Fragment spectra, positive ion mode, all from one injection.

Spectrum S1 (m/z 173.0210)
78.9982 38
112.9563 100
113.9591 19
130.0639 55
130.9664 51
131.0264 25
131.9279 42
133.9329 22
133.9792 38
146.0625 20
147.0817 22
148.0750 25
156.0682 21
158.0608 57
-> No confident formula. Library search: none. Retention time: 1.6 min.

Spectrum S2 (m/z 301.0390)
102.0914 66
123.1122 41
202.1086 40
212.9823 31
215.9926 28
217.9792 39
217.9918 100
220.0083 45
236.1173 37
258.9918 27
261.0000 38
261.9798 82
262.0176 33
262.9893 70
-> Mass differences fit C3H6 to 258.9918. No confident formula. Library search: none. Retention time: 1.7 min.

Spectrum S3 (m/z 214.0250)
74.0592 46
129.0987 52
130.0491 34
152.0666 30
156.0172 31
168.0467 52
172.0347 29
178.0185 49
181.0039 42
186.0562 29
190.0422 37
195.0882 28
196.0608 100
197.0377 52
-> No confident formula. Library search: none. Retention time: 1.9 min.

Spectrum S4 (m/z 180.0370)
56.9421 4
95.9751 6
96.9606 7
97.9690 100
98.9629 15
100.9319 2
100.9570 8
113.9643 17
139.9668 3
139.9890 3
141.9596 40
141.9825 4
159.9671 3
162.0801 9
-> Likely inorganic or metal-containing ion. Confidence 0.80. Retention time: 1.5 min.

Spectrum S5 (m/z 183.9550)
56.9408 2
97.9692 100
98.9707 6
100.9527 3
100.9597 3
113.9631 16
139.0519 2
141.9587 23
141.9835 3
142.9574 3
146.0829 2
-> Likely inorganic or metal-containing ion. Confidence 0.80. Retention time: 1.5 min.

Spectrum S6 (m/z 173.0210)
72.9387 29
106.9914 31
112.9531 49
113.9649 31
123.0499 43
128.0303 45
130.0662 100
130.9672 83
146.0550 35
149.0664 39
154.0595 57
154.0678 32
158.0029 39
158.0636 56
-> No confident formula. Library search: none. Retention time: 1.6 min.

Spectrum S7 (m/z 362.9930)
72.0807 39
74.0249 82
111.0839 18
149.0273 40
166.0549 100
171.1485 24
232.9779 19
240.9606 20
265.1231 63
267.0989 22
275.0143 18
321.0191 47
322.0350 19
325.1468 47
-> Small ions: 72.0807 C4H10N+. No confident formula. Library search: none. Retention time: 1.6 min.

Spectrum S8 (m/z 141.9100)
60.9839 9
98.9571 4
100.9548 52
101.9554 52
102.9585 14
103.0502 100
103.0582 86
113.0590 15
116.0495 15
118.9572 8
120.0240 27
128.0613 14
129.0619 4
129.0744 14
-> No confident formula. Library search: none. Retention time: 1.5 min.

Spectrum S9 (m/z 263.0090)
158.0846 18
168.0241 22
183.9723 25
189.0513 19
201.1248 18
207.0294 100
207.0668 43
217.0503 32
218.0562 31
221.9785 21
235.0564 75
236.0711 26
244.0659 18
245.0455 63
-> No confident formula. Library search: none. Retention time: 1.6 min.

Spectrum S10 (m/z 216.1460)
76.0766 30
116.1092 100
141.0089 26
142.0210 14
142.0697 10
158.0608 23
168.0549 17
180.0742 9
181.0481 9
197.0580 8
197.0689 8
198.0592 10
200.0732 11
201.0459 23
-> No confident formula. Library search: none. Retention time: 1.7 min.

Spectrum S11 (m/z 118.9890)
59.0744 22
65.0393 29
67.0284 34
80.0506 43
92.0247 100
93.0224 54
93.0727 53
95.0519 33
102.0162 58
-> No confident formula. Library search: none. Retention time: 1.7 min.

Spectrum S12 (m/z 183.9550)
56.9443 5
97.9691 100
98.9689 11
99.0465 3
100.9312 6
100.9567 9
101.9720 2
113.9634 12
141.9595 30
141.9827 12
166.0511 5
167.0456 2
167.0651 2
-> Likely inorganic or metal-containing ion. Confidence 0.80. Retention time: 1.5 min.

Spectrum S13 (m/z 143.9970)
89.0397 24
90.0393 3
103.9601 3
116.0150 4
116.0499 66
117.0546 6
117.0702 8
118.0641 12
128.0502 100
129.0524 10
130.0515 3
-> No confident formula. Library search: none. Retention time: 1.8 min.

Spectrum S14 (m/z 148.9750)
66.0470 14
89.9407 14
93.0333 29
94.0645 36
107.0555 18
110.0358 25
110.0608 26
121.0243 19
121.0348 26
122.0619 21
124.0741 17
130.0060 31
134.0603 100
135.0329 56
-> No confident formula. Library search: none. Retention time: 1.6 min.

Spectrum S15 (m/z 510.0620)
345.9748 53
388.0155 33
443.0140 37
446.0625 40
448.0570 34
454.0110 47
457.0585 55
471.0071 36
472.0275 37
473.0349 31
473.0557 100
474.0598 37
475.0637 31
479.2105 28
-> Ranked ion formulas (unconfirmed): C18H21N3NaO9S2+ (72% of fragment height). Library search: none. Retention time: 1.7 min.

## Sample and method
Source: Lecanicillium psalliotae
Instrument: Xevo TQ MS
Medium: brown rice
Strain: H35
Study: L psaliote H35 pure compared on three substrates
